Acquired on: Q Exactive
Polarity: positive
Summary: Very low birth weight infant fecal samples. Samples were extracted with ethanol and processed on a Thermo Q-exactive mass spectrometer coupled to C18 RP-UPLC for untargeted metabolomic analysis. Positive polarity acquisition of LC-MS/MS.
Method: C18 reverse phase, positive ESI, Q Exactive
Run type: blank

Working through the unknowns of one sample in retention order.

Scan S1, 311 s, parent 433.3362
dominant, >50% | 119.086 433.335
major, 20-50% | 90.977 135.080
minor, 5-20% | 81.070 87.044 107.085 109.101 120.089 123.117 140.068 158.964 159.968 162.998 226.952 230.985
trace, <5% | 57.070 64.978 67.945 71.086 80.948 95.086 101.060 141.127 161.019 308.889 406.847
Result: By mass alone: 123.117 C9H15+, 119.086 C9H11+, 109.101 C8H13+, 87.044 C4H7O2+, 81.070 C6H9+.

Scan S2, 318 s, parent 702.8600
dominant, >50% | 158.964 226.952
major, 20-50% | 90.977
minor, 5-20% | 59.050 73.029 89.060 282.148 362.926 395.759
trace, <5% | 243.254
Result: By mass alone: 89.060 C4H9O2+, 73.029 C3H5O2+, 59.050 C3H7O+.

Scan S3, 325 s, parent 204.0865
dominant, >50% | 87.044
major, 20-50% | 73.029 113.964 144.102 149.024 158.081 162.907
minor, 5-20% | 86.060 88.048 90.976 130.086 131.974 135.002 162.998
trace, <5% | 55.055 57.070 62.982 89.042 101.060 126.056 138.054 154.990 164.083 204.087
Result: Tentative composition C8H14NO5+.
Peaks:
- 204.087 precursor
- 158.081 C7H12NO3+
- 130.086 C6H12NO2+
- 87.044 C4H7O2+
- 86.060 C4H8NO+
- 73.029 C3H5O2+

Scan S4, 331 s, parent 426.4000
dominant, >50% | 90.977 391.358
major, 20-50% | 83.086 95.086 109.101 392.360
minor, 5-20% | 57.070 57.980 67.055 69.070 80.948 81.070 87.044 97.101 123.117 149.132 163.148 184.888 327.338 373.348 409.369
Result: By mass alone: 163.148 C12H19+, 109.101 C8H13+, 97.101 C7H13+, 95.086 C7H11+, 87.044 C4H7O2+, 83.086 C6H11+, 81.070 C6H9+, 69.070 C5H9+, 67.055 C5H7+, 57.070 C4H9+.

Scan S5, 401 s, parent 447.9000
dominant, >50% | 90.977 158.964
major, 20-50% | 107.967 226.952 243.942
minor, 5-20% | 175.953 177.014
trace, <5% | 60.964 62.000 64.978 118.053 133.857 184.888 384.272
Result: Likely inorganic or metal-containing ion.

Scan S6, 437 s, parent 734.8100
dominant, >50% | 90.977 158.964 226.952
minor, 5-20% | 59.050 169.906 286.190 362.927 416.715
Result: Probably not a sample metabolite as such: salt cluster ion, C8H4O10Cl2F12Na6K+.
